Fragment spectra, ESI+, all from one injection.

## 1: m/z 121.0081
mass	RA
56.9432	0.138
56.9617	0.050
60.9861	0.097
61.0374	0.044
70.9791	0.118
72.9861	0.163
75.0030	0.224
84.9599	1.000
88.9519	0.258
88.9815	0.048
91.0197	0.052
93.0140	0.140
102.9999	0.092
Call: Reads as inorganic or metal-containing ion. RT = 19.2 min

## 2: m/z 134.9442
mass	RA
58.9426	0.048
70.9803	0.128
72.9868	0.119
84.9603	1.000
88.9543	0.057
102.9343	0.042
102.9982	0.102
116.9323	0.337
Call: Reads as inorganic or metal-containing ion. RT = 19.0 min

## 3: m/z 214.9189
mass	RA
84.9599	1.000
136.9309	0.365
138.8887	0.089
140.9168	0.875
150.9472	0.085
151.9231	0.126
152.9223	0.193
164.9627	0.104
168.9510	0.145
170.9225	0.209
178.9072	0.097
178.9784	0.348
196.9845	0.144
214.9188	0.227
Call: Reads as inorganic or metal-containing ion. RT = 19.1 min

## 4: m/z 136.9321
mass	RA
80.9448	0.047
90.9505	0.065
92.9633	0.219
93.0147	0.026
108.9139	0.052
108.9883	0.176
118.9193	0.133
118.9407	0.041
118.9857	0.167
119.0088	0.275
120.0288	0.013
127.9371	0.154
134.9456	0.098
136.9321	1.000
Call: Reads as inorganic or metal-containing ion. RT = 19.5 min

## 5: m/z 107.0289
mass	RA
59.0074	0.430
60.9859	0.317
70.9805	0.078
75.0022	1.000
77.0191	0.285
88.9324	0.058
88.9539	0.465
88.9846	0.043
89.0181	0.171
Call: Mass differences fit H2O to 89.0181, CH2O to 77.0191, CH4O to 75.0022, C2H6O to 60.9859. RT = 19.6 min

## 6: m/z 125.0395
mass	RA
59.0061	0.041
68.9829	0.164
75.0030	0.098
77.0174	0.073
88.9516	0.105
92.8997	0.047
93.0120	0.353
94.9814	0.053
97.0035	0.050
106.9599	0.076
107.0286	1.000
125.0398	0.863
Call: Reads as aluminium adduct ion (AlC2H10O4+). RT = 19.3 min

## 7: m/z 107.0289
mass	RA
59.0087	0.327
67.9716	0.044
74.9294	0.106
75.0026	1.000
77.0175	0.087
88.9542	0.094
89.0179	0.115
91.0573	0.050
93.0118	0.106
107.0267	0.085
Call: Mass differences fit H2O to 89.0179, CH4O to 75.0026. RT = 19.0 min

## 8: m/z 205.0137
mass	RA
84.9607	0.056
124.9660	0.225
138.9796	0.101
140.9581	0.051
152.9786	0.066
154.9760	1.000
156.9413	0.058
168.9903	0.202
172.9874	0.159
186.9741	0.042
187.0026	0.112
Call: Reads as inorganic or metal-containing ion. RT = 19.0 min

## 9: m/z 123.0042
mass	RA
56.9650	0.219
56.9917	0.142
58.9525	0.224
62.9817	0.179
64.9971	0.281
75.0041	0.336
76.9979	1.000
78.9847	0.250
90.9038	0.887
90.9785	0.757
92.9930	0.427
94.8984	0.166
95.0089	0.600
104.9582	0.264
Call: Reads as inorganic or metal-containing ion. This scan alone may not settle the call. RT = 19.0 min

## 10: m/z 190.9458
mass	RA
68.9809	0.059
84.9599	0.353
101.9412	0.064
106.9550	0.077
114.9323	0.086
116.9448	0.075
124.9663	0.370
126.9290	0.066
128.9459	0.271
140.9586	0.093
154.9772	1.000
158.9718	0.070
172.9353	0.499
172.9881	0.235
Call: Reads as inorganic or metal-containing ion. RT = 19.5 min

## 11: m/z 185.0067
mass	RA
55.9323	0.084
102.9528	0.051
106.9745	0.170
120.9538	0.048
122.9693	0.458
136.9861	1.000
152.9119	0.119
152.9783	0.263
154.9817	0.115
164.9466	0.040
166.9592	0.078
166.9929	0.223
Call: Reads as inorganic or metal-containing ion. RT = 19.3 min

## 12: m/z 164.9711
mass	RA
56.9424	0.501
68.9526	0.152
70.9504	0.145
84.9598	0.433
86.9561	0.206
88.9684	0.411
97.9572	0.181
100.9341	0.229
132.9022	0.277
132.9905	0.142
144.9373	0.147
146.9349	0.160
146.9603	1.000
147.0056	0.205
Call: Reads as inorganic or metal-containing ion. RT = 19.5 min

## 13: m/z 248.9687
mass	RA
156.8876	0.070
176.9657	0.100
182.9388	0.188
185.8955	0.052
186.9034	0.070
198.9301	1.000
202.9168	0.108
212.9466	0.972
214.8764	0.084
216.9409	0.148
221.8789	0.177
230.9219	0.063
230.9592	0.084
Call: Reads as inorganic or metal-containing ion. RT = 19.4 min

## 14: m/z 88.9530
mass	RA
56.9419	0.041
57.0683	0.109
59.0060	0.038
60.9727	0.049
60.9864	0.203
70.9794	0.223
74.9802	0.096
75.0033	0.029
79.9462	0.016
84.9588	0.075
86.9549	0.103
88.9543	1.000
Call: Reads as inorganic or metal-containing ion. RT = 19.1 min

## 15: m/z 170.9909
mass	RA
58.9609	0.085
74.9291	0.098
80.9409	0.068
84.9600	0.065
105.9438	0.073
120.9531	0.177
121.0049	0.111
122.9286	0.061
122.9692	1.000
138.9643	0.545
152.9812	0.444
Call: Reads as inorganic or metal-containing ion. RT = 19.3 min

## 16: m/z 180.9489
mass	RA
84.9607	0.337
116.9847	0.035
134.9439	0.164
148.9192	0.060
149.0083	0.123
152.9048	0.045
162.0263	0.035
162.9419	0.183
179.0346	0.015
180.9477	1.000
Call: Reads as inorganic or metal-containing ion. RT = 19.1 min

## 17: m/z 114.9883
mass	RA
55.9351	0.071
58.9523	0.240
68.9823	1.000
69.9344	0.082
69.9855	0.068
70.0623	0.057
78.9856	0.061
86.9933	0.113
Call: Reads as inorganic or metal-containing ion. RT = 19.1 min

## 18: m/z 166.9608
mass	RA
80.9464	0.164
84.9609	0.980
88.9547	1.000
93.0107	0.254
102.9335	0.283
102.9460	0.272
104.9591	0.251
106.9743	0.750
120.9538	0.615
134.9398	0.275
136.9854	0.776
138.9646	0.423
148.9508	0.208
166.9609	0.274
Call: Reads as inorganic or metal-containing ion. RT = 19.2 min

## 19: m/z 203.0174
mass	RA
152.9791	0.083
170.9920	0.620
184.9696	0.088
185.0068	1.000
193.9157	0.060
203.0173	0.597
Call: Reads as inorganic or metal-containing ion. This scan alone may not settle the call. RT = 19.5 min

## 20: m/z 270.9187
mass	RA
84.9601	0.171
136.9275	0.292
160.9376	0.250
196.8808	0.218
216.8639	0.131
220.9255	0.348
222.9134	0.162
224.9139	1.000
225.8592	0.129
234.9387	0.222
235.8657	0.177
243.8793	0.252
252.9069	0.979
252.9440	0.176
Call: Mass differences fit H2O to 252.9069, C2H7N to 225.8592. RT = 19.3 min

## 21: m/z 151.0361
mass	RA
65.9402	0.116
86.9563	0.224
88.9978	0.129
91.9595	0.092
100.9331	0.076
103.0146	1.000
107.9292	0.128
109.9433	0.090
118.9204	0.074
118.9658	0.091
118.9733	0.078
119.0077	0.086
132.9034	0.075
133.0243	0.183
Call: Formula candidates: C3H7N2O5+, score 0.19. Mass differences fit H2O to 133.0243. RT = 19.1 min

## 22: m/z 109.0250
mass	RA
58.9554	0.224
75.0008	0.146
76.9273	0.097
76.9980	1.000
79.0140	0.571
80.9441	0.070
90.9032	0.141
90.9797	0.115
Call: Best ion formula, uncertain: CH5N2O4+. RT = 19.4 min

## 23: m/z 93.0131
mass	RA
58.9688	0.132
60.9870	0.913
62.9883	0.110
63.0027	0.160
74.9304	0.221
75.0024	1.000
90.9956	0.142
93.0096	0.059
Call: Mass differences fit H2O to 75.0024, CH2O to 63.0027, CH4O to 60.9870. RT = 19.2 min

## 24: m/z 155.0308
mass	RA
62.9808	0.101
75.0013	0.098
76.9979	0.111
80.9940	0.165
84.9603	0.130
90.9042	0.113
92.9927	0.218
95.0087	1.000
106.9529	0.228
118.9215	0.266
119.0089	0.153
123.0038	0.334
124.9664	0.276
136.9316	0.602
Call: Mass differences fit CH4O to 123.0038, 2 H2O to 119.0089, C2H4O2 to 95.0087. RT = 19.2 min

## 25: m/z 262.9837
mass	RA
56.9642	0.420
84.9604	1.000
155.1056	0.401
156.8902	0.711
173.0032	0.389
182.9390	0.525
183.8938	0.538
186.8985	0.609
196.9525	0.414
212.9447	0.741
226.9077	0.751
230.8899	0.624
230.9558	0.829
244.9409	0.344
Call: Reads as inorganic or metal-containing ion. RT = 19.1 min

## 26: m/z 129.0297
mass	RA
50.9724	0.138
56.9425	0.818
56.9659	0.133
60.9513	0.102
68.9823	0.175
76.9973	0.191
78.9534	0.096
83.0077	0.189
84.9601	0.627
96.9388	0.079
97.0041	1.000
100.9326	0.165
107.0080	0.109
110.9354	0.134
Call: Reads as inorganic or metal-containing ion. This scan alone may not settle the call. RT = 19.5 min

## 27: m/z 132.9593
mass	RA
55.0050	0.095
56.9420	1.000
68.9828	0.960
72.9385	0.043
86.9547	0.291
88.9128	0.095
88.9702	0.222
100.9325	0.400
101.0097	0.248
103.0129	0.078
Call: Reads as inorganic or metal-containing ion. RT = 19.5 min

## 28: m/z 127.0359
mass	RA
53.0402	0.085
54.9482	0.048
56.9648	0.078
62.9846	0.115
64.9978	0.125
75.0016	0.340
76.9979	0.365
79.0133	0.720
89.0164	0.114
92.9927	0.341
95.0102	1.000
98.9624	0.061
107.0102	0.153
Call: Reads as magnesium adduct ion (MgC3H7N2O2+). RT = 19.1 min

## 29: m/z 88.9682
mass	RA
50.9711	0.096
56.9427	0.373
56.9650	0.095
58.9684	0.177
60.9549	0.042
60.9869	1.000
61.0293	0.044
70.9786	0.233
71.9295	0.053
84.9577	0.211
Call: Reads as inorganic or metal-containing ion. RT = 19.2 min

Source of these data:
Sample origin: Mus musculus
Mass spectrometer: 6545 Q-TOF LC/MS
Preparation in this study: BALF extracted with chloroform-methanol-water (1:3:1); LC-MS/MS on Agilent 6545 Q-TOF, Poroshell 120 SB-C18 column (2.1 x 100 mm, 2.7 um), positive electrospray.
Sample metadata: latitude and longitude as deposited: 40.00 N, 83.02 W; material: bronchoalveolar lavage fluid; treatment: IL-10 engineered extracellular vesicles; extract: chloroform-methanol-water (1:3:1); health: ARDS (acute respiratory distress syndrome)
Dataset: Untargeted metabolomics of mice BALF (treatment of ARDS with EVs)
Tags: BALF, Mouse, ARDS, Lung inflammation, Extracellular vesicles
